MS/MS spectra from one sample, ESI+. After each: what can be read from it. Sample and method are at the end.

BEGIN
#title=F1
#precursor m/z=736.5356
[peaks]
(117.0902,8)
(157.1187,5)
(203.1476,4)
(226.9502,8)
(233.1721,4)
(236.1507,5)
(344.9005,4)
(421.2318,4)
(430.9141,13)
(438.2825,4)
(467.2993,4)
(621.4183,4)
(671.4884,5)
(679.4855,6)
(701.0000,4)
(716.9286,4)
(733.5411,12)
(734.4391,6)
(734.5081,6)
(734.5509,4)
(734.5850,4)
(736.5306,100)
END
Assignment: Ion formula probably C40H75NNaO9+. Another ion of the same compound would help confirm this. It comes off at 514 s.

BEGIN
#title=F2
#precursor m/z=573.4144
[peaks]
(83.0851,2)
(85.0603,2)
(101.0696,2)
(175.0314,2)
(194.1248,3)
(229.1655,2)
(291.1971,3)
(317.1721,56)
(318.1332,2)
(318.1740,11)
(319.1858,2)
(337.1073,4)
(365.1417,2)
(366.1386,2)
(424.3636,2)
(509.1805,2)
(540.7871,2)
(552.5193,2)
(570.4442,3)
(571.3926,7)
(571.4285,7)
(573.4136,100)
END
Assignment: Ion formula probably C35H57O6+. A better scan would help confirm this. It comes off at 518 s.

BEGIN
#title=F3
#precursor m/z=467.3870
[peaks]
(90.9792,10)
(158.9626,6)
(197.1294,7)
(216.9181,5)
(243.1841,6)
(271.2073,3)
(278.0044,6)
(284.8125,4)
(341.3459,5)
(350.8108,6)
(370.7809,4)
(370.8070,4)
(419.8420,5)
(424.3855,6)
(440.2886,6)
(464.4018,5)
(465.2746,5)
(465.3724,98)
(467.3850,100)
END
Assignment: Ion formula probably C30H52NaO2+. Another ion of the same compound would help confirm this. It comes off at 518 s.

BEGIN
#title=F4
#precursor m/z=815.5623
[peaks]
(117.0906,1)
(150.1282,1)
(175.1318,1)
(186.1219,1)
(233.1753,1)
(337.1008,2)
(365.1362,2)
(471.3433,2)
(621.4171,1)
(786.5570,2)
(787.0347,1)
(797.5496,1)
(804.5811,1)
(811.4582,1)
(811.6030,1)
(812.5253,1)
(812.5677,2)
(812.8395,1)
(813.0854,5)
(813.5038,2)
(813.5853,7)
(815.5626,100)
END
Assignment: Precursor loses H2O to 797.5496. Low-mass fragments fit 150.1282 C10H16N+. Formula: undetermined. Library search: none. It comes off at 521 s.

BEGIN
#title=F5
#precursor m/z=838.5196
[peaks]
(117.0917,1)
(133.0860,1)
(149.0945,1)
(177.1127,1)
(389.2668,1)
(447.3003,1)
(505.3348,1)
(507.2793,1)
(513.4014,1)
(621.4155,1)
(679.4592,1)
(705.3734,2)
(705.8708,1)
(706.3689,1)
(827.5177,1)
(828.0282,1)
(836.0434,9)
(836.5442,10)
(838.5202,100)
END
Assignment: Low-mass fragments fit 133.0860 C6H13O3+, 117.0917 C6H13O2+. Formula: undetermined. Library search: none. It comes off at 536 s.

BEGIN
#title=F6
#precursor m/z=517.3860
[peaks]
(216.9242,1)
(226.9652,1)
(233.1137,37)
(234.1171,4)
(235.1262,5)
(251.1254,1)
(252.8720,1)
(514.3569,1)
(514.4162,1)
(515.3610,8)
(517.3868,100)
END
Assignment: Ion formula probably C30H54NaO5+. Another ion of the same compound would help confirm this. Estimated probability 0.66. It comes off at 525 s.
Annotated peaks: m/z 517.3868 C30H54NaO5+ precursor; m/z 233.1137 C12H18NaO3+

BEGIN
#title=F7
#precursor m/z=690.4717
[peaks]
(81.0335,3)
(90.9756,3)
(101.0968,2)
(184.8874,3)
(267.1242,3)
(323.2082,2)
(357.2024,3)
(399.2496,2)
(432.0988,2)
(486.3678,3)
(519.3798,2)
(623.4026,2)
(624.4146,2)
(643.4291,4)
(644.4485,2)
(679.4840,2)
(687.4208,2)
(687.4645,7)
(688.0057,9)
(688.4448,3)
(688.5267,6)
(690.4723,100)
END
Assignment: Low-mass fragments fit 101.0968 C6H13O+, 81.0335 C5H5O+. Formula: undetermined. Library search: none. It comes off at 522 s.

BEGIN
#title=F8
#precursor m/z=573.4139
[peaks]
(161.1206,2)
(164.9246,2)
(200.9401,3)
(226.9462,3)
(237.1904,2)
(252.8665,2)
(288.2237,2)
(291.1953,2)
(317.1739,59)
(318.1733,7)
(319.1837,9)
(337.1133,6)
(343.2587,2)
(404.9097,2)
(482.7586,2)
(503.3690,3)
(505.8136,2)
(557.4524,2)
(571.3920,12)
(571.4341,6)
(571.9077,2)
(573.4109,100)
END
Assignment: Ion formula probably C35H57O6+. A better scan would help confirm this. Estimated probability 0.81. It comes off at 519 s.
Annotated peaks: m/z 573.4109 C35H57O6+ precursor; m/z 317.1739 C19H25O4+

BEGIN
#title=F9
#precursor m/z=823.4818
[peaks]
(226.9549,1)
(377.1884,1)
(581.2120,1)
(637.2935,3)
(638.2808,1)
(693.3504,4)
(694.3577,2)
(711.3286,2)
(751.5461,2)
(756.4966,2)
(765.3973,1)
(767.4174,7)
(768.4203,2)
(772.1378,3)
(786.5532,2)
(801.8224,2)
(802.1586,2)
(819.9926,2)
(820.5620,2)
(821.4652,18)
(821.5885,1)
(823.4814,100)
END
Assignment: The ion is C42H72NaO14+. A better scan would help confirm this. It comes off at 522 s.

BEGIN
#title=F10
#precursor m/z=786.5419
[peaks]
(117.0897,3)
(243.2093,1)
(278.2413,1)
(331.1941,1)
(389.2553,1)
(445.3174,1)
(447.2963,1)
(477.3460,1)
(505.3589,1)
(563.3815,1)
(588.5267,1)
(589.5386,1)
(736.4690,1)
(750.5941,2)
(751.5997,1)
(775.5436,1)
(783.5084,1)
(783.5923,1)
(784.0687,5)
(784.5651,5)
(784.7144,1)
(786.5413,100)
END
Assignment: Ion formula probably C46H77NO7P+. A better scan would help confirm this. It comes off at 511 s.

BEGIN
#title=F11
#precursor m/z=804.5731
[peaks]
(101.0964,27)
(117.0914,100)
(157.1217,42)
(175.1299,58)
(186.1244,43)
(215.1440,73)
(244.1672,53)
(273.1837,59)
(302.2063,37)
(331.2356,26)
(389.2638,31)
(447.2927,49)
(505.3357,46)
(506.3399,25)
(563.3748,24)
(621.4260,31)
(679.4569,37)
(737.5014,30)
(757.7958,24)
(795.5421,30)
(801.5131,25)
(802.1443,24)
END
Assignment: Low-mass fragments fit 117.0914 C6H13O2+, 101.0964 C6H13O+. Formula: undetermined. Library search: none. It comes off at 525 s.

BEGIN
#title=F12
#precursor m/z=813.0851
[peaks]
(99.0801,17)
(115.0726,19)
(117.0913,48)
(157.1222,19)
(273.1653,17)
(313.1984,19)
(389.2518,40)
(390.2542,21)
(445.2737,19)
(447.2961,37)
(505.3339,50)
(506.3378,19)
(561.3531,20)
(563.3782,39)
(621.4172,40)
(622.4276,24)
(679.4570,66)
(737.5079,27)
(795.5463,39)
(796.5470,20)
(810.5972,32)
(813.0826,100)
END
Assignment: Low-mass fragments fit 157.1222 C9H17O2+, 117.0913 C6H13O2+. Formula: undetermined. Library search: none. It comes off at 526 s.

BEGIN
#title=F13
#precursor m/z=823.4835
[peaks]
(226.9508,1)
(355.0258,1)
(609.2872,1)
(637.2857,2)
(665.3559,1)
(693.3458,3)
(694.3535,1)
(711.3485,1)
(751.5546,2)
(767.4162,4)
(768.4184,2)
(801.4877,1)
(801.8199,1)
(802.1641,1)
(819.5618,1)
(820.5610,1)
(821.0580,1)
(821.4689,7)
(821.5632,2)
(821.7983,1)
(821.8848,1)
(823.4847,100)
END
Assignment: The ion is C42H72NaO14+. A better scan would help confirm this. It comes off at 523 s.

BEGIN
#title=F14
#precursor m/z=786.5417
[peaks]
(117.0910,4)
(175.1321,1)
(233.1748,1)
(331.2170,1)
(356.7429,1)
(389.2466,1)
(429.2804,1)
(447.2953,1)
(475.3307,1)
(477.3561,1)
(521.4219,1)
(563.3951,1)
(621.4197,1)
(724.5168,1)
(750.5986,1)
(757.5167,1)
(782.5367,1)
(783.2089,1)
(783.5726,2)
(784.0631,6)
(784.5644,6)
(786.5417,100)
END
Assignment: Ion formula probably C46H77NO7P+. A better scan would help confirm this. It comes off at 511 s.

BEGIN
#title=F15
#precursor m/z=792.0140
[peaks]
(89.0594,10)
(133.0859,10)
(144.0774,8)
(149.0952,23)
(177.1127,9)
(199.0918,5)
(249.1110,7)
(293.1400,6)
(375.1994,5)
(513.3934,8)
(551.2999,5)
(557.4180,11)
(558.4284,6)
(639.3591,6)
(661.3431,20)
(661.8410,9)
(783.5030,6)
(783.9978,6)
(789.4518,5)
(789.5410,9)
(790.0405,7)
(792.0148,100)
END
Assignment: Low-mass fragments fit 133.0859 C6H13O3+, 89.0594 C4H9O2+. Often a marker: 133.0859 (polyethylene glycol unit), 89.0594 (polyethylene glycol unit); isomers are possible. Formula: undetermined. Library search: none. It comes off at 537 s.

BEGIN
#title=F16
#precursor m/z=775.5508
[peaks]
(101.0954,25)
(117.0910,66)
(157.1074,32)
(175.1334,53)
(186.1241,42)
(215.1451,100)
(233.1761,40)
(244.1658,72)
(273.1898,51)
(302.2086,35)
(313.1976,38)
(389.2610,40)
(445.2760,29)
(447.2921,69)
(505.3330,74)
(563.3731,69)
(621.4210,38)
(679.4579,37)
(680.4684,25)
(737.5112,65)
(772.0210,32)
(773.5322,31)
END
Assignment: Low-mass fragments fit 157.1074 C6H13N4O+, 117.0910 C6H13O2+. Formula: undetermined. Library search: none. It comes off at 515 s.

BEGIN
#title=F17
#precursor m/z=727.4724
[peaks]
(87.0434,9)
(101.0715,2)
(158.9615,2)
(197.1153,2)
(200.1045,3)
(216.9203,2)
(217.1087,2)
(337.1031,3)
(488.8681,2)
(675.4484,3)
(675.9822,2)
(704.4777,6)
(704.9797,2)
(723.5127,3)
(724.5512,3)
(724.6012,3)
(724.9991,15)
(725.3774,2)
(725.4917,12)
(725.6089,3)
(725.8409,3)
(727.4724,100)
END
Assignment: Low-mass fragments fit 101.0715 C4H9N2O+, 87.0434 C4H7O2+. Formula: undetermined. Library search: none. It comes off at 513 s.

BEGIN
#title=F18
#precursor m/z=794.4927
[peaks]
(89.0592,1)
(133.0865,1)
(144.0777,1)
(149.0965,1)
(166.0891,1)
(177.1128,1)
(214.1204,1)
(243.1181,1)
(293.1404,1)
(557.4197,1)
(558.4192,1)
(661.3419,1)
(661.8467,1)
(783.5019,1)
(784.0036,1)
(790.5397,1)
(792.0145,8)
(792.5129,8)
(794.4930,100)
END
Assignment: Low-mass fragments fit 149.0965 C10H13O+, 133.0865 C6H13O3+, 89.0592 C4H9O2+. Formula: undetermined. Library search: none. It comes off at 536 s.

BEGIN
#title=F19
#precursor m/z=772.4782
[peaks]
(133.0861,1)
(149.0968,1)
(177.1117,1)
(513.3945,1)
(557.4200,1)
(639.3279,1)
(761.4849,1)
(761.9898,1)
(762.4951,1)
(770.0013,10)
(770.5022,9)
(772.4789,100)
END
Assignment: Low-mass fragments fit 149.0968 C10H13O+, 133.0861 C6H13O3+. Formula: undetermined. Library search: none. It comes off at 538 s.

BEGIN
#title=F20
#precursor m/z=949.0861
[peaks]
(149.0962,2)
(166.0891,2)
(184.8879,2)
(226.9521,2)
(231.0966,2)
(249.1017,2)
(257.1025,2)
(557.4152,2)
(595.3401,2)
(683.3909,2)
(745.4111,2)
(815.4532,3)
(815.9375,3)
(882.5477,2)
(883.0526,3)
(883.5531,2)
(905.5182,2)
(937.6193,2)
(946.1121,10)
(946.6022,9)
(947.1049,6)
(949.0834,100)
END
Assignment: Low-mass fragments fit 149.0962 C10H13O+. Formula: undetermined. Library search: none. It comes off at 532 s.

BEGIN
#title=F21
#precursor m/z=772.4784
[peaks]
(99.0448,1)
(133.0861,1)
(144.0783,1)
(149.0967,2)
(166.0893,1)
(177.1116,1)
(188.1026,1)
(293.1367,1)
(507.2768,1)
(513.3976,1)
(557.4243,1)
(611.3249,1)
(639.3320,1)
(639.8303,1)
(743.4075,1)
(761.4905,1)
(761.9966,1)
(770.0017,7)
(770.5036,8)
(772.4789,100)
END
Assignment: Low-mass fragments fit 149.0967 C10H13O+, 133.0861 C6H13O3+, 99.0448 C5H7O2+. Formula: undetermined. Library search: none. It comes off at 537 s.

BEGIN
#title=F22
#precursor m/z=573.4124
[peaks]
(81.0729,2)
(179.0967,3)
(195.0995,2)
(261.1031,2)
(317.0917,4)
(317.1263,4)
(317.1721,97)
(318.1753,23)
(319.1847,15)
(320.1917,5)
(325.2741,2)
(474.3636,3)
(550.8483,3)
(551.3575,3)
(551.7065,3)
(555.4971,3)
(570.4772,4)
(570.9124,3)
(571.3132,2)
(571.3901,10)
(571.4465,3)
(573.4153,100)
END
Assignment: Ion formula probably C33H58NaO6+. A better scan would help confirm this. Estimated probability 0.76. It comes off at 524 s.
Annotated peaks: m/z 573.4153 C33H58NaO6+ precursor; m/z 317.1721 C17H26NaO4+

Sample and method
Organism or sample type: Homo sapiens
Mass spectrometer: maXis
Preparation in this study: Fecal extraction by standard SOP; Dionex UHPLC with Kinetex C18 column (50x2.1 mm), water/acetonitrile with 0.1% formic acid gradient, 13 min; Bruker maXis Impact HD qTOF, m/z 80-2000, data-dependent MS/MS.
Material: feces
Study: Danone fermentation study
